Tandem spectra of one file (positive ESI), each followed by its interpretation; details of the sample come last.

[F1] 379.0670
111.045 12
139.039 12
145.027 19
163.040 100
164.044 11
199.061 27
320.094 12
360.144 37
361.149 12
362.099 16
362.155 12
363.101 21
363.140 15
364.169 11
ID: Tentative composition C17H15O10+. tR 2.5 min.

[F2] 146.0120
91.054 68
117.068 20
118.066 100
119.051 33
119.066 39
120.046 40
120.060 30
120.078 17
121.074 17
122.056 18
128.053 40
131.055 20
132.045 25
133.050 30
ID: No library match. No formula scored well. tR 2.5 min.

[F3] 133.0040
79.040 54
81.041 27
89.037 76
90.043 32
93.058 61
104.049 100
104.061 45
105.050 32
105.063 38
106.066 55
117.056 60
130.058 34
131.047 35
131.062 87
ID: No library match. No formula scored well. tR 2.5 min.

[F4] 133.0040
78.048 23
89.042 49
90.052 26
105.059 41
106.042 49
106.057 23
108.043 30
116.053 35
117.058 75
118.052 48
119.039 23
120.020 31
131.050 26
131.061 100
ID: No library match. No formula scored well. tR 2.6 min.

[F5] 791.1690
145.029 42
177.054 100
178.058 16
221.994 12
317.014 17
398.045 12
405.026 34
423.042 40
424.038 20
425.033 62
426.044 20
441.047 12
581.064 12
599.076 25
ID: Tentative composition C35H35O21+. Estimated probability 0.57. tR 2.6 min.
Peaks: m/z 599.076 C20H23O21+ | m/z 581.064 C20H21O20+ | m/z 441.047 C21H13O11+ | m/z 426.044 C17H14O13+• | m/z 423.042 C14H15O15+ | m/z 317.014 C11H9O11+ | m/z 177.054 C10H9O3+ | m/z 145.029 C9H5O2+

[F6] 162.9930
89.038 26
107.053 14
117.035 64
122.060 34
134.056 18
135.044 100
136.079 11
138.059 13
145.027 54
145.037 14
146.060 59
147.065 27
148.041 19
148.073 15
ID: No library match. No formula scored well. tR 2.6 min.

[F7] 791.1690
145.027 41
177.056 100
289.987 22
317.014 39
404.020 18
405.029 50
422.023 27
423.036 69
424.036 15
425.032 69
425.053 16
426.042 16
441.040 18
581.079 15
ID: Tentative composition C35H35O21+. Estimated probability 0.57. tR 2.6 min.
Peaks: m/z 581.079 C24H21O17+ | m/z 426.042 C17H14O13+• | m/z 423.036 C21H11O10+ | m/z 317.014 C11H9O11+ | m/z 177.056 C10H9O3+

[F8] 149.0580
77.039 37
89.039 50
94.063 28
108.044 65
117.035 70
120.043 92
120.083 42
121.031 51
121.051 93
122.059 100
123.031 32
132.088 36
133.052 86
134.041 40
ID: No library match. No formula scored well. Fragments with one fitting formula: 89.039 C7H5+, 77.039 C6H5+. tR 2.6 min.

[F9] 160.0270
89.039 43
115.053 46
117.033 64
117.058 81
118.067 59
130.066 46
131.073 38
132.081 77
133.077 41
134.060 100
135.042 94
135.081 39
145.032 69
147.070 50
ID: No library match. No formula scored well. tR 2.7 min.

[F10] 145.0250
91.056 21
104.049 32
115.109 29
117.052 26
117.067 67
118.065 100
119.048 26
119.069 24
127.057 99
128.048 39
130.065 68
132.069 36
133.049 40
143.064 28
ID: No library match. No formula scored well. tR 2.7 min.

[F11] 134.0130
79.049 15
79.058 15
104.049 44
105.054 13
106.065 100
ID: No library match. No formula scored well. tR 2.7 min.

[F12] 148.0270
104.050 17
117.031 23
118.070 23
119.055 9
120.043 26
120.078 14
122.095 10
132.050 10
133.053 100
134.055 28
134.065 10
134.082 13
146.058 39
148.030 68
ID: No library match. No formula scored well. tR 2.8 min.

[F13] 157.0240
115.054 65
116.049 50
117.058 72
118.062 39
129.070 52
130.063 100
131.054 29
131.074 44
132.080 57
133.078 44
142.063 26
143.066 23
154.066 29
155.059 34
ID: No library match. No formula scored well. tR 2.9 min.

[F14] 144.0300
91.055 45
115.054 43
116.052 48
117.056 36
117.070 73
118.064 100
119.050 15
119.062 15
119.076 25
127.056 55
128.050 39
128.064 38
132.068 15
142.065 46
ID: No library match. No formula scored well. tR 3.1 min.

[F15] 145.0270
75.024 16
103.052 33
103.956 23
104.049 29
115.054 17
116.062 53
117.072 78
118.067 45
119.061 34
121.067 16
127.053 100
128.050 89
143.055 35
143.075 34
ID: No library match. No formula scored well. tR 3.2 min.

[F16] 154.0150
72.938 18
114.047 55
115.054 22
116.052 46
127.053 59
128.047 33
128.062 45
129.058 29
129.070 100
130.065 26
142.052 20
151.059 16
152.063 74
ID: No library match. No formula scored well. tR 3.3 min.

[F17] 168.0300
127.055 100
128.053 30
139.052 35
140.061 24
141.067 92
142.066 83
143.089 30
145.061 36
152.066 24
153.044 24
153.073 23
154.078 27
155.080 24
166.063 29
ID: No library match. No formula scored well. tR 3.8 min.

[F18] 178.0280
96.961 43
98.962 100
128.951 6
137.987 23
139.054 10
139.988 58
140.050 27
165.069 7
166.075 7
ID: Reads as inorganic or metal-containing ion. Estimated probability 0.80. tR 4.5 min.

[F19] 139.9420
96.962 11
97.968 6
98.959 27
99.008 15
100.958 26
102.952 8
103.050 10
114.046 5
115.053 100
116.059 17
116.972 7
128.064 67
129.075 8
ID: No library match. No formula scored well. tR 4.7 min.

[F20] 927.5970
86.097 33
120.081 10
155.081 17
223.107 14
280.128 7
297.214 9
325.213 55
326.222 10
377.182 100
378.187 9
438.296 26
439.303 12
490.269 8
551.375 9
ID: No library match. No formula scored well. Fragments with one fitting formula: 120.081 C8H10N+, 86.097 C5H12N+. tR 4.8 min.

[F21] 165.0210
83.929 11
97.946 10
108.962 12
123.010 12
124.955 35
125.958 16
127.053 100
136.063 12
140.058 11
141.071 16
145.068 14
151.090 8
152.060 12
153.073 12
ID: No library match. No formula scored well. Losses from the precursor: C2H2O to 123.010. tR 5.0 min.

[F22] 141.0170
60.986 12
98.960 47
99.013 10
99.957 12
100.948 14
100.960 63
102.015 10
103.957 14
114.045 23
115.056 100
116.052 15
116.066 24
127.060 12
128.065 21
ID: Reads as inorganic or metal-containing ion. Estimated probability 0.80. tR 5.0 min.

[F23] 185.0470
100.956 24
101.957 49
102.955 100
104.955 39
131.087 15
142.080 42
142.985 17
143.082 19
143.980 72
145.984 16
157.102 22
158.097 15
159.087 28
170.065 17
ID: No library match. No formula scored well. tR 5.0 min.

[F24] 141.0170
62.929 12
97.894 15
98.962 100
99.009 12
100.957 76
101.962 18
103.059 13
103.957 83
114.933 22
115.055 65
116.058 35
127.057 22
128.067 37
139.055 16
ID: Reads as inorganic or metal-containing ion. This scan alone may not settle the call. Estimated probability 0.78. tR 5.0 min.

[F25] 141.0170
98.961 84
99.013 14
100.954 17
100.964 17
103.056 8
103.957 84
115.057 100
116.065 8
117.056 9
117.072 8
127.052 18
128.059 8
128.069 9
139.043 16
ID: Reads as inorganic or metal-containing ion. Estimated probability 0.80. tR 5.0 min.

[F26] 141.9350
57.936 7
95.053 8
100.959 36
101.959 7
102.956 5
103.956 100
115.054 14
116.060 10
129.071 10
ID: Reads as inorganic or metal-containing ion. Estimated probability 0.80. tR 5.1 min.

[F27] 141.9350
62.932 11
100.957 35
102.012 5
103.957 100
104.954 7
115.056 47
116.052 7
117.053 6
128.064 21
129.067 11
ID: Reads as inorganic or metal-containing ion. Estimated probability 0.80. tR 5.1 min.

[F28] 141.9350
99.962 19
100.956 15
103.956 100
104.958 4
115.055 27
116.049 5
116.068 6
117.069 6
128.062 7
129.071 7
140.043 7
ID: Reads as inorganic or metal-containing ion. Estimated probability 0.80. tR 5.1 min.

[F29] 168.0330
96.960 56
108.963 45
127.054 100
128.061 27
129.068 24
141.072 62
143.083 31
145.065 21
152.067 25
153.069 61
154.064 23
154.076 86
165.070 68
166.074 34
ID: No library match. No formula scored well. tR 5.2 min.

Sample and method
Organism: Lecanicillium psalliotae
Mass spectrometer: Xevo TQ MS
Sample: medium: coffee; strain: H35
Project: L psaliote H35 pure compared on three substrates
Tags: Hyperparasite fungi
